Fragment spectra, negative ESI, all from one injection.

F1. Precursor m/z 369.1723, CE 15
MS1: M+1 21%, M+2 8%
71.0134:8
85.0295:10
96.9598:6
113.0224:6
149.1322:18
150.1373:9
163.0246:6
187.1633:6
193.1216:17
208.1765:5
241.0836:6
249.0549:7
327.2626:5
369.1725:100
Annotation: Ion formula probably C19H29O5S-. This scan alone may not settle the call. Observed at 431 s.

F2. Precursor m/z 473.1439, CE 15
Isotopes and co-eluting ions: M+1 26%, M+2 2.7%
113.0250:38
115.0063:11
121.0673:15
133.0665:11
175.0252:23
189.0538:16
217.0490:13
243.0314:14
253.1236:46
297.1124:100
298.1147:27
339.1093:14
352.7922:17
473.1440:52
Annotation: Ion formula probably C24H25O10-. Estimated probability 0.58. Observed at 347 s.
Peaks: 473.1440 precursor; 339.1093 C16H19O8-; 297.1124 C18H17O4-; 253.1236 C17H17O2-; 243.0314 C13H7O5-; 217.0490 C12H9O4-; 175.0252 C6H7O6-; 133.0665 C9H9O-; 121.0673 C8H9O-; 113.0250 C5H5O3-

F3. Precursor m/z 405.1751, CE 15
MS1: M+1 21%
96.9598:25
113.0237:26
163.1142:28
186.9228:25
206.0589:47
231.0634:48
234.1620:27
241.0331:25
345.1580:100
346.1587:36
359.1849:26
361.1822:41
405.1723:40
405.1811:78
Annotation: Ion formula probably C18H29O10-. This scan alone may not settle the call. Observed at 301 s.

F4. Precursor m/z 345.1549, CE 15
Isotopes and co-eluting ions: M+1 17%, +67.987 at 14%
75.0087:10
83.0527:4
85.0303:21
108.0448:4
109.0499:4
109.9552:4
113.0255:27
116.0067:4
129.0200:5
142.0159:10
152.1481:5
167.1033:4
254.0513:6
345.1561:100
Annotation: Ion formula probably C16H25O8-. Estimated probability 0.79. Observed at 287 s.
Peaks: 345.1561 precursor; 129.0200 C5H5O4-; 113.0255 C5H5O3-; 109.0499 C3H9O4-; 85.0303 C4H5O2-; 75.0087 C2H3O3-

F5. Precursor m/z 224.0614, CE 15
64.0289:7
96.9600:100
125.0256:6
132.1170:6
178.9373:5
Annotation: Likely multiply charged ion. Another ion of the same compound would help confirm this. Estimated probability 0.90. Observed at 443 s.

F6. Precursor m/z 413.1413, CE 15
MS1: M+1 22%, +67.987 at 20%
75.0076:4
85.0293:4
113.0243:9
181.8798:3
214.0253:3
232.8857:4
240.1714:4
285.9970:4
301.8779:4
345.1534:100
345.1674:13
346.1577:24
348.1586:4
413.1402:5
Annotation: Likely formula C16H26O8 ([M-H+HCOONa]-, ion C17H26NaO10-). Another ion of the same compound would help confirm this. Estimated probability 0.75. Observed at 317 s.
Peaks: 413.1402 precursor; 113.0243 C5H5O3-; 75.0076 C2H3O3-

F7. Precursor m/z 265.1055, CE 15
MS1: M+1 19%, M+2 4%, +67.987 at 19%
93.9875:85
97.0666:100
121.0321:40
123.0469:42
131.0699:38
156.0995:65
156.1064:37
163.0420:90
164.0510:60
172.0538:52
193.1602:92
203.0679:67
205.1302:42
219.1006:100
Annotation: Composition C12H18NaO5-; not identified further. Another ion of the same compound would help confirm this. Much of the strong signal is not assigned to this ion. Observed at 325 s.

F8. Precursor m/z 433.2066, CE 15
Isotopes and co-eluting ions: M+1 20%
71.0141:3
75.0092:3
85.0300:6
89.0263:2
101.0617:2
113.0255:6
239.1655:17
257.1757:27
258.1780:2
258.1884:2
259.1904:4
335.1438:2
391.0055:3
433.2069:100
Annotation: Ion formula probably C20H33O10-. Estimated probability 0.54. Observed at 396 s.
Peaks: 433.2069 precursor; 259.1904 C14H27O4-; 257.1757 C14H25O4-; 239.1655 C14H23O3-; 113.0255 C5H5O3-; 101.0617 C5H9O2-; 85.0300 C4H5O2-; 75.0092 C2H3O3-; 71.0141 C3H3O2-

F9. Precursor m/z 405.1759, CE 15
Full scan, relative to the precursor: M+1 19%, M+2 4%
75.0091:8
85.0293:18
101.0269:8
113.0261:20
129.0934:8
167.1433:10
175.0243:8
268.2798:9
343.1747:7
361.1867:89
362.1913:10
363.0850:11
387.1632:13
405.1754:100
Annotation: Ion formula probably C18H29O10-. Estimated probability 0.84. Observed at 291 s.
Peaks: 405.1754 precursor; 387.1632 C18H27O9-; 361.1867 C17H29O8-; 343.1747 C17H27O7-; 175.0243 C6H7O6-; 167.1433 C11H19O-; 129.0934 C7H13O2-; 85.0293 C4H5O2-; 75.0091 C2H3O3-

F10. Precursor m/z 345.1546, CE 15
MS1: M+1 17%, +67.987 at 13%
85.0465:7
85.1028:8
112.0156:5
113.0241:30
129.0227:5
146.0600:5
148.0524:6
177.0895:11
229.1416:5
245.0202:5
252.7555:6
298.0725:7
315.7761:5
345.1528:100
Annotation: Ion formula probably C16H25O8-. Observed at 319 s.

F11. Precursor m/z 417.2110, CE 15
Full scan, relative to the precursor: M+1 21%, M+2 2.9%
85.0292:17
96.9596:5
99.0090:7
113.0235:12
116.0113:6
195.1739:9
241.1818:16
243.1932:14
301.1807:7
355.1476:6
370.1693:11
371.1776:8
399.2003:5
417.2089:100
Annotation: Precursor loses H2O to 399.2003, C6H8O6 to 241.1818. Formula: undetermined. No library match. Observed at 435 s.

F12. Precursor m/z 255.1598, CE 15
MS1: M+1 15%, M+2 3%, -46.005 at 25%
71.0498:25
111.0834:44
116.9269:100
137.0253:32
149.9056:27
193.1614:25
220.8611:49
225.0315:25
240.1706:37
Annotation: Ion formula probably C14H23O4-. This scan alone may not settle the call. Much of the strong signal is not assigned to this ion. Observed at 452 s.

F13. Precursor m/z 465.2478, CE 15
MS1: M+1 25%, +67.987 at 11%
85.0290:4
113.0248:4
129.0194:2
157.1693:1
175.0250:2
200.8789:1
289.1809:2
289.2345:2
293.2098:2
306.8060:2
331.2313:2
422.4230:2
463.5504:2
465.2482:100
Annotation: Ion formula probably C25H37O8-. Observed at 445 s.

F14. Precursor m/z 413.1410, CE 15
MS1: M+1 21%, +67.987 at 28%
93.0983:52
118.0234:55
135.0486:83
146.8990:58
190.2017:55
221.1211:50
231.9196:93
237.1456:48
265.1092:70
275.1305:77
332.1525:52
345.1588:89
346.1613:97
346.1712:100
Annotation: Ion formula probably C17H26NaO10-. Another ion of the same compound would help confirm this. Much of the strong signal is not assigned to this ion. Observed at 305 s.

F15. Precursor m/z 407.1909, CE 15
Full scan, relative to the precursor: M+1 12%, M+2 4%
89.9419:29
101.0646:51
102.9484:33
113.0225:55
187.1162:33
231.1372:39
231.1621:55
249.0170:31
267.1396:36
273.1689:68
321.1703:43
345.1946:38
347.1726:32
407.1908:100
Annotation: Ion formula probably C18H31O10-. This scan alone may not settle the call. Much of the strong signal is not assigned to this ion. Observed at 328 s.

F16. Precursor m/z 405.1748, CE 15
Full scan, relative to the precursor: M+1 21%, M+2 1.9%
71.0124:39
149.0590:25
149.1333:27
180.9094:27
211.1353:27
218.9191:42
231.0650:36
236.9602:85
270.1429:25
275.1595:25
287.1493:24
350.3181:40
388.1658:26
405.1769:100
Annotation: Ion formula probably C18H29O10-. This scan alone may not settle the call. Much of the strong signal is not assigned to this ion. Observed at 307 s.

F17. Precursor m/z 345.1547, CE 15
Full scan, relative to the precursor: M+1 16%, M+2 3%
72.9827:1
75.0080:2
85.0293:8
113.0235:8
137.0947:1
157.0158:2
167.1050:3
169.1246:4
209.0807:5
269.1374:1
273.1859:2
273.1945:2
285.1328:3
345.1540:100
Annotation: Ion formula probably C16H25O8-. Estimated probability 0.80. Observed at 262 s.
Peaks: 345.1540 precursor; 285.1328 C14H21O6-; 269.1374 C14H21O5-; 209.0807 C11H13O4-; 169.1246 C10H17O2-; 113.0235 C5H5O3-; 85.0293 C4H5O2-; 75.0080 C2H3O3-

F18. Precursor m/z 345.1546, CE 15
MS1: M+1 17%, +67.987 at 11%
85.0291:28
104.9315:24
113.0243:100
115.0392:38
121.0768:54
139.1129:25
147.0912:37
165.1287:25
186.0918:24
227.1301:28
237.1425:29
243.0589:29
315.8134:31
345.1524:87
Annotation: Ion formula probably C16H25O8-. This spectrum alone may not be enough to confirm it. Observed at 329 s.

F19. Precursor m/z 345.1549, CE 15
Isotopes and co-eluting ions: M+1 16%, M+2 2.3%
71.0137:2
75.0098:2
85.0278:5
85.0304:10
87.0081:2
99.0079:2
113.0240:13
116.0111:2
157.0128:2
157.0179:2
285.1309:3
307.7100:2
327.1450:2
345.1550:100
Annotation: Ion formula probably C16H25O8-. Estimated probability 0.81. Observed at 294 s.
Peaks: 345.1550 precursor; 327.1450 C16H23O7-; 113.0240 C5H5O3-; 99.0079 C4H3O3-; 87.0081 C3H3O3-; 85.0304 C4H5O2-; 75.0098 C2H3O3-; 71.0137 C3H3O2-

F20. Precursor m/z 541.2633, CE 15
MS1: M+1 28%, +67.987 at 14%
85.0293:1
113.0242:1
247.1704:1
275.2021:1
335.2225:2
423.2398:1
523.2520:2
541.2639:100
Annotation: Ion formula probably C27H41O11-. This scan alone may not settle the call. Estimated probability 0.76. Observed at 356 s.
Peaks: 541.2639 precursor; 523.2520 C27H39O10-; 423.2398 C23H35O7-; 335.2225 C20H31O4-; 275.2021 C18H27O2-; 247.1704 C16H23O2-; 113.0242 C5H5O3-; 85.0293 C4H5O2-

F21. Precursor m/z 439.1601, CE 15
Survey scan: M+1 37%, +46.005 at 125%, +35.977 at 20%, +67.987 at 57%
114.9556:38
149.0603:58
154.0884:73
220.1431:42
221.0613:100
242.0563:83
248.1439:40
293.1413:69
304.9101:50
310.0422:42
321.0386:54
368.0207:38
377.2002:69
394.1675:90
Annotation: Composition C21H27O10-; not identified further. This scan alone may not settle the call. Much of the strong signal is not assigned to this ion. Observed at 334 s.

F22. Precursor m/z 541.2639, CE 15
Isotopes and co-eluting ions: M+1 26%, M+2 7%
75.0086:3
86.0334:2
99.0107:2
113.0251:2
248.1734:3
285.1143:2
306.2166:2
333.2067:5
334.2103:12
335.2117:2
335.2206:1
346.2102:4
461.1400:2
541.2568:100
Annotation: Formula: undetermined. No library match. Observed at 384 s.

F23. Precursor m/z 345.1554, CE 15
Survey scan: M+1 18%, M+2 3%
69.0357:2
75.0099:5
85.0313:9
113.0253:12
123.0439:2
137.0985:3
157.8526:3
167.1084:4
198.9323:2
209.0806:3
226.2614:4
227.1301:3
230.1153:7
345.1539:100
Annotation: Ion formula probably C16H25O8-. Observed at 254 s.

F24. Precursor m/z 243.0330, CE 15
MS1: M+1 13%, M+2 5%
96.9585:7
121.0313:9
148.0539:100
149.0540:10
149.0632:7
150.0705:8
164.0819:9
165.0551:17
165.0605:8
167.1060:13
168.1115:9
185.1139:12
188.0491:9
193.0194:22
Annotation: Tentatively eugenol sulfate, C=CCc1ccc(OS(=O)(=O)O)c(OC)c1 (C10H12O5S, [M-H]-). Class: Organic sulfuric acids and derivatives. This scan alone may not settle the call. Estimated probability 0.67. Observed at 352 s.
Peaks: 193.0194 C6H9O5S-; 165.0551 C9H9O3-
Candidates for C10H12O5S [M-H]-, with the chance of each: eugenol sulfate, C=CCc1ccc(OS(=O)(=O)O)c(OC)c1, p=67%; something else, p=33%

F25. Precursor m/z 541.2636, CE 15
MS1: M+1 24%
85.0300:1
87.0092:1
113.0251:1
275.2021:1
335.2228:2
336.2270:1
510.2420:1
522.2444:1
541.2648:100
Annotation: Likely formula C25H38O9 ([M+CH3COO]-, ion C27H41O11-). Another ion of the same compound would help confirm this. Estimated probability 0.77. Observed at 376 s.
Peaks: 541.2648 precursor; 335.2228 C20H31O4-; 275.2021 C18H27O2-; 113.0251 C5H5O3-; 87.0092 C3H3O3-; 85.0300 C4H5O2-

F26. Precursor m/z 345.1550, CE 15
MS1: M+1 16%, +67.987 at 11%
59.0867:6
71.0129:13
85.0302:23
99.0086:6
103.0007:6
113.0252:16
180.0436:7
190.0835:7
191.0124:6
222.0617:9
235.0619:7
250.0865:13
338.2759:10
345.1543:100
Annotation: Ion formula probably C16H25O8-. Estimated probability 0.65. Observed at 302 s.
Peaks: 345.1543 precursor; 113.0252 C5H5O3-; 99.0086 C4H3O3-; 85.0302 C4H5O2-; 71.0129 C3H3O2-; 59.0867 C4H11-

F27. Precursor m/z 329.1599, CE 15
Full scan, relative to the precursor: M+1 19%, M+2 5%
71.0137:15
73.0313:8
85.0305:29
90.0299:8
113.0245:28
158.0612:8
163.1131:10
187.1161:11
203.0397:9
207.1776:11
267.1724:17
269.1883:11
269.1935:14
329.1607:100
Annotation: Ion formula probably C16H25O7-. Observed at 406 s.

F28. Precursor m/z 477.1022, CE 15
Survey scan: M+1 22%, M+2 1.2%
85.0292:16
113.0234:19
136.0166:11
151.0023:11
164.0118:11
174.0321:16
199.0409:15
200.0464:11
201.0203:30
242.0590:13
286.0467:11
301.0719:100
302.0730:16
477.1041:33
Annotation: Likely formula C22H22O12 ([M-H]-, ion C22H21O12-). Estimated probability 0.89. Observed at 324 s.
Peaks: 477.1041 precursor; 301.0719 C16H13O6-; 199.0409 C12H7O3-; 113.0234 C5H5O3-; 85.0292 C4H5O2-
Candidates for C22H22O12 [M-H]-, with the chance of each: Hesperetin 7-O-glucuronide, COc1ccc(C2CC(=O)c3c(O)cc(OC4OC(C(=O)O)C(O)C(O)C4O)cc3O2)cc1O, p=10%; something else, p=90%

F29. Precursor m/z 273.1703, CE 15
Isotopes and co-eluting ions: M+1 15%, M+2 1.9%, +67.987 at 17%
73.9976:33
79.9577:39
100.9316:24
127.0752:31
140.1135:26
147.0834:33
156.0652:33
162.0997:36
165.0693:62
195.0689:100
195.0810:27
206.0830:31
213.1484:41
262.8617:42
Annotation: Composition C14H25O5-; not identified further. This scan alone may not settle the call. Much of the strong signal is not assigned to this ion. Observed at 336 s.

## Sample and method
Mass spectrometer: Waters SYNAPT G2-S
